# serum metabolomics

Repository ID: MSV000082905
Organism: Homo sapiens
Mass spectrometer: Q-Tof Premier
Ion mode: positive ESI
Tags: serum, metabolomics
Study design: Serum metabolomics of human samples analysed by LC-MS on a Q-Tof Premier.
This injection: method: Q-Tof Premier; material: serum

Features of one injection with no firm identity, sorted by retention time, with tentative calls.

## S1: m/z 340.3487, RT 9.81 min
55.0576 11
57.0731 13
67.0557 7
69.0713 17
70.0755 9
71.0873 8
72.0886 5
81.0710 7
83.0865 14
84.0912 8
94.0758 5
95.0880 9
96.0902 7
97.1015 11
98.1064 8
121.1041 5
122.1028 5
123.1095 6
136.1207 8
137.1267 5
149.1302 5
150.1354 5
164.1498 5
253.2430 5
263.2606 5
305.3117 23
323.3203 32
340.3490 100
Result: Small ions: 97.1015 C7H13+, 83.0865 C6H11+, 81.0710 C6H9+, 69.0713 C5H9+, 67.0557 C5H7+.

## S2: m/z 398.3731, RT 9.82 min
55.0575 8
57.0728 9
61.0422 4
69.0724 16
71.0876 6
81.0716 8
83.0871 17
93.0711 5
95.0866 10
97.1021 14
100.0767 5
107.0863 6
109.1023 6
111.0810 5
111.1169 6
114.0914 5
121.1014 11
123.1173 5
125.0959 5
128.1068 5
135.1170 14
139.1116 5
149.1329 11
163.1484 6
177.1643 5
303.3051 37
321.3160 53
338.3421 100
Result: Small ions: 111.1169 C8H15+, 109.1023 C8H13+, 107.0863 C8H11+, 97.1021 C7H13+, 95.0866 C7H11+, 83.0871 C6H11+, 81.0716 C6H9+. Ranked ion formulas (unconfirmed): C23H48N3O2+ (84% of fragment height).

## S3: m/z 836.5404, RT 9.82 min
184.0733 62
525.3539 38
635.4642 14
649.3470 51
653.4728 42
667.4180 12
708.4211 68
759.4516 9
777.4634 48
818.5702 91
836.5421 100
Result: Tentative composition C44H80NNaO10P+. Another ion of the same compound would help confirm this.
Annotated peaks: 836.5421 C44H80NNaO10P+ (precursor); 708.4211 C36H64NNaO9P+; 649.3470 C33H55NaO9P+
